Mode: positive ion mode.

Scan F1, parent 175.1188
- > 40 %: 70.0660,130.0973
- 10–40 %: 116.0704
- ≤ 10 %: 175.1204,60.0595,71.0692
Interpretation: Likely Arginine, NC(N)=NCCCC(N)C(=O)O (C6H14N4O2, [M+H]+). Likely class: Carboxylic acids and derivatives. Eluted at 13 s.
Peak assignments: 70.0660 C4H8N+ (loss of C2H7N3O2); 116.0704 C5H10NO2+ (*CCCC(N)C(=O)O); 130.0973 C5H12N3O+ (loss of CH3NO); 175.1204 C6H15N4O2+ (precursor)
Ranked candidates for C6H14N4O2 [M+H]+: Arginine, NC(N)=NCCCC(N)C(=O)O 0.85; something else 0.15

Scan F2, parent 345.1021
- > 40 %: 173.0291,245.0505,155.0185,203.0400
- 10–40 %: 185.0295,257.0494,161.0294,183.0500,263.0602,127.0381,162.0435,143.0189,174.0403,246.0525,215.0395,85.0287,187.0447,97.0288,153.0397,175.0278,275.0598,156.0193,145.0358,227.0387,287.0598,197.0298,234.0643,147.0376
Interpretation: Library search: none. No formula scored well. Losses from the precursor: C6H10O5 to 183.0500. Small ions: 97.0288 C5H5O2+, 85.0287 C4H5O2+. Eluted at 13 s.

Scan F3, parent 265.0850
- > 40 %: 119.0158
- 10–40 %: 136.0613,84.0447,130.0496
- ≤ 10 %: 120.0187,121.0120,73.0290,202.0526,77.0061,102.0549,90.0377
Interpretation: Likely Glutamyl-S-methylcysteine, CSCC(NC(=O)CCC(N)C(=O)O)C(=O)O (C9H16N2O5S, [M+H]+). Eluted at 21 s.
Peak assignments: 84.0447 C4H6NO+ (loss of C5H11NO4S); 119.0158 C4H7O2S+ (*C(CSC)C(=O)O); 130.0496 C5H8NO3+ (*C(=O)CCC(N)C(=O)O)
Ranked candidates for C9H16N2O5S [M+H]+: Glutamyl-S-methylcysteine, CSCC(NC(=O)CCC(N)C(=O)O)C(=O)O 0.71; something else 0.29

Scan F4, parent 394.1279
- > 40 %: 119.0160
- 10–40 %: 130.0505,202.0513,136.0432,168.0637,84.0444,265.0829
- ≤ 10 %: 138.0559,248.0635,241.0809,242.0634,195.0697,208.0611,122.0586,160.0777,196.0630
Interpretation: Likely CSCC(NC(=O)CCC(NC(=O)CCC(N)C(=O)O)C(=O)O)C(=O)O (C14H23N3O8S, [M+H]+). Likely class: Carboxylic acids and derivatives. Eluted at 27 s.
Peak assignments: 84.0444 C4H6NO+; 119.0160 C4H7O2S+ (*C(CSC)C(=O)O); 130.0505 C5H8NO3+ (*C(=O)CCC(N)C(=O)O); 136.0432 C4H10NO2S+ (*NC(CSC)C(=O)O); 208.0611 C10H10NO4+ (loss of C4H14N2O4S); 241.0809 C10H13N2O5+ (loss of C4H11NO3S)
Ranked candidates for C14H23N3O8S [M+H]+: CSCC(NC(=O)CCC(NC(=O)CCC(N)C(=O)O)C(=O)O)C(=O)O 0.76; something else 0.24

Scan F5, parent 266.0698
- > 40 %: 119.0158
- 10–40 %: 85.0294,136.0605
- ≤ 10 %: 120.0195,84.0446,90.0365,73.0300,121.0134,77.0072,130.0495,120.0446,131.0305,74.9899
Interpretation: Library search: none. Formula candidates: C9H16NO6S+ (score 0.09, explains 65%). Small ions: 84.0446 C4H6NO+. Eluted at 37 s.

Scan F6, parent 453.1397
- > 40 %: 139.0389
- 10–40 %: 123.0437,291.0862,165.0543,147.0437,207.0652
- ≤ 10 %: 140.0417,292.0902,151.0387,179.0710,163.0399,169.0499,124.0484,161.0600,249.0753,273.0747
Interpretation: [M+H]+ of C21H24O11; a weak lead is Catechin 7-O-glucopyranoside, OCC1OC(Oc2cc(O)c3c(c2)OC(c2ccc(O)c(O)c2)C(O)C3)C(O)C(O)C1O or something close to it. Likely class: Flavonoids. Eluted at 52 s.
Peak assignments: 123.0437 C7H7O2+; 139.0389 C7H7O3+; 147.0437 C9H7O2+; 165.0543 C9H9O3+; 207.0652 C11H11O4+; 291.0862 C15H15O6+ (loss of C6H10O5)
Ranked candidates for C21H24O11 [M+H]+: Catechin 7-O-glucopyranoside, OCC1OC(Oc2cc(O)c3c(c2)OC(c2ccc(O)c(O)c2)C(O)C3)C(O)C(O)C1O 0.32; Catechin-5-O-glucoside, OCC1OC(Oc2cc(O)cc3c2CC(O)C(c2ccc(O)c(O)c2)O3)C(O)C(O)C1O 0.17; Catechin 4'-O-glucopyranoside, OCC1OC(Oc2ccc(C3Oc4cc(O)cc(O)c4CC3O)cc2O)C(O)C(O)C1O 0.07; Catechin 3'-glucoside, OCC1OC(Oc2cc(C3Oc4cc(O)cc(O)c4CC3O)ccc2O)C(O)C(O)C1O 0.05; something else 0.39

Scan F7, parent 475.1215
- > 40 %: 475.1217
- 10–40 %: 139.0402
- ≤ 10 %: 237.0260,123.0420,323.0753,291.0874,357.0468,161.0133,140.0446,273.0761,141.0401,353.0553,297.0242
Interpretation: Ion formula probably C21H24NaO11+. A better scan would help confirm this. Eluted at 53 s.

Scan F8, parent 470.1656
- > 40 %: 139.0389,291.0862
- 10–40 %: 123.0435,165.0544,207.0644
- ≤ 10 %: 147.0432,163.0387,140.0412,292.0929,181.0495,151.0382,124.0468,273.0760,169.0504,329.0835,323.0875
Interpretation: [M+NH4]+ of C21H24O11; a weak lead is Catechin 7-O-glucopyranoside, OCC1OC(Oc2cc(O)c3c(c2)OC(c2ccc(O)c(O)c2)C(O)C3)C(O)C(O)C1O or something close to it. Likely class: Flavonoids. Eluted at 54 s.
Peak assignments: 123.0435 C7H7O2+; 139.0389 C7H7O3+; 147.0432 C9H7O2+; 151.0382 C8H7O3+; 163.0387 C9H7O3+; 165.0544 C9H9O3+; 181.0495 C9H9O4+; 207.0644 C11H11O4+; 291.0862 C15H15O6+ (loss of C6H13NO5)
Ranked candidates for C21H24O11 [M+NH4]+: Catechin 7-O-glucopyranoside, OCC1OC(Oc2cc(O)c3c(c2)OC(c2ccc(O)c(O)c2)C(O)C3)C(O)C(O)C1O 0.22; Catechin 3-O-glucose, OCC1OC(OC2Cc3c(O)cc(O)cc3OC2c2ccc(O)c(O)c2)C(O)C(O)C1O 0.11; Catechin-5-O-glucoside, OCC1OC(Oc2cc(O)cc3c2CC(O)C(c2ccc(O)c(O)c2)O3)C(O)C(O)C1O 0.10; Catechin 3'-glucoside, OCC1OC(Oc2cc(C3Oc4cc(O)cc(O)c4CC3O)ccc2O)C(O)C(O)C1O 0.04; Catechin 4'-O-glucopyranoside, OCC1OC(Oc2ccc(C3Oc4cc(O)cc(O)c4CC3O)cc2O)C(O)C(O)C1O 0.04; something else 0.49

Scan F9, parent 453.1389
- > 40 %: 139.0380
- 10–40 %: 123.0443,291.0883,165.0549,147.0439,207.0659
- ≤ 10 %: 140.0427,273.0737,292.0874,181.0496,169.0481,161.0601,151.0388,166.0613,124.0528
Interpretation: [M+H]+ of C21H24O11; a weak lead is Catechin 7-O-glucopyranoside, OCC1OC(Oc2cc(O)c3c(c2)OC(c2ccc(O)c(O)c2)C(O)C3)C(O)C(O)C1O or something close to it. Eluted at 147 s.
Peak assignments: 123.0443 C7H7O2+; 139.0380 C7H7O3+; 147.0439 C9H7O2+; 165.0549 C9H9O3+; 207.0659 C11H11O4+
Ranked candidates for C21H24O11 [M+H]+: Catechin 7-O-glucopyranoside, OCC1OC(Oc2cc(O)c3c(c2)OC(c2ccc(O)c(O)c2)C(O)C3)C(O)C(O)C1O 0.32; Catechin-5-O-glucoside, OCC1OC(Oc2cc(O)cc3c2CC(O)C(c2ccc(O)c(O)c2)O3)C(O)C(O)C1O 0.17; Catechin 4'-O-glucopyranoside, OCC1OC(Oc2ccc(C3Oc4cc(O)cc(O)c4CC3O)cc2O)C(O)C(O)C1O 0.07; Catechin 3'-glucoside, OCC1OC(Oc2cc(C3Oc4cc(O)cc(O)c4CC3O)ccc2O)C(O)C(O)C1O 0.05; something else 0.39

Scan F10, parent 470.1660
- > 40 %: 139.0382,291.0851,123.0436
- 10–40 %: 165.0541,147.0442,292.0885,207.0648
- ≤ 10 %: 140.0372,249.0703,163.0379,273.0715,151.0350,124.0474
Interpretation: [M+NH4]+ of C21H24O11; a weak lead is Catechin 7-O-glucopyranoside, OCC1OC(Oc2cc(O)c3c(c2)OC(c2ccc(O)c(O)c2)C(O)C3)C(O)C(O)C1O or something close to it. Likely class: Flavonoids. Eluted at 151 s.
Peak assignments: 123.0436 C7H7O2+; 139.0382 C7H7O3+; 147.0442 C9H7O2+; 163.0379 C9H7O3+; 165.0541 C9H9O3+; 207.0648 C11H11O4+; 291.0851 C15H15O6+ (loss of C6H13NO5)
Ranked candidates for C21H24O11 [M+NH4]+: Catechin 7-O-glucopyranoside, OCC1OC(Oc2cc(O)c3c(c2)OC(c2ccc(O)c(O)c2)C(O)C3)C(O)C(O)C1O 0.33; Catechin 3-O-glucose, OCC1OC(OC2Cc3c(O)cc(O)cc3OC2c2ccc(O)c(O)c2)C(O)C(O)C1O 0.11; Catechin-5-O-glucoside, OCC1OC(Oc2cc(O)cc3c2CC(O)C(c2ccc(O)c(O)c2)O3)C(O)C(O)C1O 0.10; Catechin 3'-glucoside, OCC1OC(Oc2cc(C3Oc4cc(O)cc(O)c4CC3O)ccc2O)C(O)C(O)C1O 0.04; Catechin 4'-O-glucopyranoside, OCC1OC(Oc2ccc(C3Oc4cc(O)cc(O)c4CC3O)cc2O)C(O)C(O)C1O 0.04; something else 0.38

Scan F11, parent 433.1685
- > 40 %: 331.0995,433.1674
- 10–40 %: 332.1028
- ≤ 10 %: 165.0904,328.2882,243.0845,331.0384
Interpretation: Ion formula probably C17H30NaO11+. Eluted at 179 s.
Peak assignments: 165.0904 C10H13O2+; 331.0995 C12H20NaO9+ (loss of C5H10O2); 433.1674 C17H30NaO11+ (precursor)

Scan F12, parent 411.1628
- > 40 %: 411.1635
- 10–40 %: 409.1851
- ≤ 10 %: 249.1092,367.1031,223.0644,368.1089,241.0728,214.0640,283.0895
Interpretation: Ion formula probably C18H28NaO9+. A better scan would help confirm this. Eluted at 191 s.

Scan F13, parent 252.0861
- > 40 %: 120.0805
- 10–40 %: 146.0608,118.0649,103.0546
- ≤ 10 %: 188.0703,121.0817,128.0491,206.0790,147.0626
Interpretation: Tentatively n-carboxyacetyl-d-phenylalanine, O=C(O)CC(=O)NC(Cc1ccccc1)C(=O)O (C12H13NO5, [M+H]+). Eluted at 194 s.
Peak assignments: 103.0546 C8H7+ (loss of C4H7NO5); 118.0649 C8H8N+ (loss of C4H6O5); 120.0805 C8H10N+ (loss of C4H4O5); 128.0491 C9H6N+ (loss of C3H8O5); 146.0608 C9H8NO+ (loss of C3H6O4); 188.0703 C11H10NO2+ (loss of CH2O2 + H2O)
Ranked candidates for C12H13NO5 [M+H]+: n-carboxyacetyl-d-phenylalanine, O=C(O)CC(=O)NC(Cc1ccccc1)C(=O)O 0.52; something else 0.48

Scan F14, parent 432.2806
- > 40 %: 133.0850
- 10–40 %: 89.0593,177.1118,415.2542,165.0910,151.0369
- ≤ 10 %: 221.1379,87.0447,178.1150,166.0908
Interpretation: Likely Nonaethylene glycol, OCCOCCOCCOCCOCCOCCOCCOCCOCCO (C18H38O10, [M+NH4]+). Likely class: Organooxygen compounds. Eluted at 209 s.
Peak assignments: 87.0447 C4H7O2+; 89.0593 C4H9O2+ (*CCOCCO); 133.0850 C6H13O3+ (*CCOCCOCCO); 165.0910 C10H13O2+; 177.1118 C8H17O4+ (*CCOCCOCCOCCO); 221.1379 C10H21O5+ (*CCOCCOCCOCCOCCO); 415.2542 C18H39O10+ (loss of NH3)
Ranked candidates for C18H38O10 [M+NH4]+: Nonaethylene glycol, OCCOCCOCCOCCOCCOCCOCCOCCOCCO 0.85; something else 0.15

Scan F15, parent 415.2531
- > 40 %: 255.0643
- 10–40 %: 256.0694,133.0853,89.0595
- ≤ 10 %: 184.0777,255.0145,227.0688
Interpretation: Ion formula probably C18H39O10+. Much of the strong signal is not assigned to this ion. Eluted at 209 s.

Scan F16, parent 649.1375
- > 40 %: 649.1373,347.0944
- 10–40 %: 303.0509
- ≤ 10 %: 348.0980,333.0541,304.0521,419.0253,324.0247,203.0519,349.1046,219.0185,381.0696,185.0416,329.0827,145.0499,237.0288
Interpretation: Likely Quercetin 3-O-sophoroside, O=c1c(OC2OC(CO)C(O)C(O)C2OC2OC(CO)C(O)C(O)C2O)c(-c2ccc(O)c(O)c2)oc2cc(O)cc(O)c12 or a close isomer (C27H30O17, [M+Na]+). Likely class: Flavonoids. Eluted at 212 s.
Peak assignments: 303.0509 C15H11O7+; 347.0944 C12H20NaO10+; 649.1373 C27H30NaO17+ (precursor)
Ranked candidates for C27H30O17 [M+Na]+: Quercetin 3-gentiobioside, O=c1c(OC2OC(COC3OC(CO)C(O)C(O)C3O)C(O)C(O)C2O)c(-c2ccc(O)c(O)c2)oc2cc(O)cc(O)c12 0.10; Quercetin 3-O-sophoroside, O=c1c(OC2OC(CO)C(O)C(O)C2OC2OC(CO)C(O)C(O)C2O)c(-c2ccc(O)c(O)c2)oc2cc(O)cc(O)c12 0.03; something else 0.87

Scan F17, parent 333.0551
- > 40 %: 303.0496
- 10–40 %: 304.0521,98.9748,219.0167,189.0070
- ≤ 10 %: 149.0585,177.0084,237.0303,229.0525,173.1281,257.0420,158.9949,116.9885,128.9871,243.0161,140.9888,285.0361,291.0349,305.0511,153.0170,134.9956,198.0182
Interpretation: Reads as metal adduct ion. Eluted at 213 s.

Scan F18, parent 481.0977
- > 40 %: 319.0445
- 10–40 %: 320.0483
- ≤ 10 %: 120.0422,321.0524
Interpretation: [M+H]+ of C21H20O13; a weak lead is myricetin 4'-O-glucopyranoside, O=c1c(O)c(-c2cc(O)c(OC3OC(CO)C(O)C(O)C3O)c(O)c2)oc2cc(O)cc(O)c12 or something close to it. Likely class: Flavonoids. Eluted at 215 s.
Peak assignments: 319.0445 C15H11O8+ (loss of C6H10O5)

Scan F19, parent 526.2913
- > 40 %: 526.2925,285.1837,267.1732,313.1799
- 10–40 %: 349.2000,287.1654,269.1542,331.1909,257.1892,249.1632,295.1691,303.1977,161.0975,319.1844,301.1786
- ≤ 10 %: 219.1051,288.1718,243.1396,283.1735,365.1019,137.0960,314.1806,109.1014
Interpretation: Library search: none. No formula scored well. Small ions: 137.0960 C9H13O+, 109.1014 C8H13+. Eluted at 224 s.

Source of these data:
Source given for the study: food metagenome
Instrument: maXis
Preparation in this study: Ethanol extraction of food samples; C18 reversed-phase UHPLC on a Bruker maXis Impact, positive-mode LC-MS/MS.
Run details: method: C18 RP-UHPLC, positive mode, maXis Impact; material: black eyed peas; food group: Cowpeas_dry_cooked_NS_as_to_fat_added_in_cooking; extract: ethanol
Study: GFOP - Food - Plate15 grain
Tags: Global FoodOmics, GFOP, food, grain, metabolome, microbiome
